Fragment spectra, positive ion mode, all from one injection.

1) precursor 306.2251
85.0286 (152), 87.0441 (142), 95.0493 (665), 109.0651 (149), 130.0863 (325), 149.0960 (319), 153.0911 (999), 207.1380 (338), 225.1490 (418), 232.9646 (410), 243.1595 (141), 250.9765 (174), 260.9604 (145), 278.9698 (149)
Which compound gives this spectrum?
By mass alone: 95.0493 C6H7O+, 87.0441 C4H7O2+, 85.0286 C4H5O2+. No formula scored well. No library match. tR 84 s.

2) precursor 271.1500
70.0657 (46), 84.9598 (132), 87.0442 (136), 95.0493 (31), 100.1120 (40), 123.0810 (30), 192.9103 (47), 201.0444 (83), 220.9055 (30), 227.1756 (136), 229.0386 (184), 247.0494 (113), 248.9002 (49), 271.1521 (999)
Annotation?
By mass alone: 123.0810 C8H11O+, 87.0442 C4H7O2+, 70.0657 C4H8N+. Often a marker: 70.0657 (proline immonium); isomers are possible. No formula scored well. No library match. tR 83 s.

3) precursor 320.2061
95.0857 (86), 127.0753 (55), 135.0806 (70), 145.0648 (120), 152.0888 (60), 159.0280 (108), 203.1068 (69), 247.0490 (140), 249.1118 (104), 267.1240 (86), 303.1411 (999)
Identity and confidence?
Ion formula probably C15H30NO6+. This scan alone may not settle the call. Much of the strong signal is not assigned to this ion. tR 84 s.

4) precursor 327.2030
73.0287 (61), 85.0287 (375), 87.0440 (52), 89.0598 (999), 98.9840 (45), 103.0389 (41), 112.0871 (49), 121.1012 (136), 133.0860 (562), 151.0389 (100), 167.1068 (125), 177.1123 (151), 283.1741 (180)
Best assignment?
Tentatively heptaethylene glycol, OCCOCCOCCOCCOCCOCCOCCO (C14H30O8, [M+H]+). Likely class: Organooxygen compounds. Estimated probability 0.56. tR 85 s.
Chance of each structure for C14H30O8 [M+H]+: heptaethylene glycol, OCCOCCOCCOCCOCCOCCOCCO, p=0.56; other, p=0.44
Fragment ions: 73.0287 C3H5O2+; 85.0287 C4H5O2+; 87.0440 C4H7O2+; 89.0598 C4H9O2+; 103.0389 C4H7O3+; 121.1012 C9H13+; 133.0860 C6H13O3+; 151.0389 C8H7O3+; 167.1068 C10H15O2+; 177.1123 C8H17O4+; 283.1741 C12H27O7+ (C2H4O lost)

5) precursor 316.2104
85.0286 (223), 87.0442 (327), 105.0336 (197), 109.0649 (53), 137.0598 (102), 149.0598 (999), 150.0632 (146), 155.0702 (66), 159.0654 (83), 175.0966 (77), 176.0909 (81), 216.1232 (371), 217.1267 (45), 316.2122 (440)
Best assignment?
C16H30NO5+; most likely C16H29NO5 as [M+H]+. No structure assigned. This scan alone may not settle the call. Estimated probability 0.82. tR 86 s.
Chance of each structure for C16H29NO5 [M+H]+: COC(=O)CCC(=O)OCCN1C(C)(C)CC(O)CC1(C)C, p=0.40; C=C(CC(=O)OC)OOCCN1C(C)(C)CC(O)CC1(C)C, p=0.05; COC(=O)CCC(=O)OCCN1C(C)(C)CCC(O)C1(C)C, p=0.03; other, p=0.52
Fragment ions: 85.0286 C4H5O2+; 87.0442 C4H7O2+; 105.0336 C7H5O+; 109.0649 C7H9O+; 137.0598 C8H9O2+; 149.0598 C9H9O2+; 155.0702 C8H11O3+; 159.0654 C7H11O4+; 175.0966 C8H15O4+; 176.0909 C7H14NO4+; 216.1232 C10H18NO4+; 316.2122 precursor

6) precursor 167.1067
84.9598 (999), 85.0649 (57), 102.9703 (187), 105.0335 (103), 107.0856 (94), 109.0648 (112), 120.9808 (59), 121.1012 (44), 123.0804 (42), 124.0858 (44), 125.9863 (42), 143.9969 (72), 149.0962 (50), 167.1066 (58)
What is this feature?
C10H15O2+; most likely C10H14O2 as [M+H]+. No structure assigned. Much of the strong signal is not assigned to this ion. tR 83 s.

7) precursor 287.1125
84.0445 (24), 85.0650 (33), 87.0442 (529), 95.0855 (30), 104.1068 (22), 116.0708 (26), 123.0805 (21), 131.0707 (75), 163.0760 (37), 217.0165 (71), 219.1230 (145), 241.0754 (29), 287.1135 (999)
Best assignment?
Ion formula probably C13H19O7+. This ion alone may not settle the call. Estimated probability 0.57. tR 83 s.
Fragment ions: 85.0650 C5H9O+; 87.0442 C4H7O2+; 95.0855 C7H11+; 123.0805 C8H11O+; 131.0707 C6H11O3+; 163.0760 C10H11O2+; 287.1135 precursor

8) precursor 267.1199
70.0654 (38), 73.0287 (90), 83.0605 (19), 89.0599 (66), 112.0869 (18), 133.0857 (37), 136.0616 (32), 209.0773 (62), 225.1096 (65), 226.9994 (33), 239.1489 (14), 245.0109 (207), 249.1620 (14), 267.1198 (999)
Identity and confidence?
Mass differences fit C2H2O to 225.1096. By mass alone: 112.0869 C5H10N3+, 89.0599 C4H9O2+, 83.0605 C4H7N2+, 73.0287 C3H5O2+, 70.0654 C4H8N+. Often a marker: 89.0599 (polyethylene glycol unit), 70.0654 (proline immonium); isomers are possible. No formula scored well. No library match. tR 85 s.

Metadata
Organism: Homo sapiens
MS platform: Q Exactive
This injection: material: feces; method: C18 reverse phase, positive ESI, Q Exactive; extract: ethanol-water (9:1); time: day 1
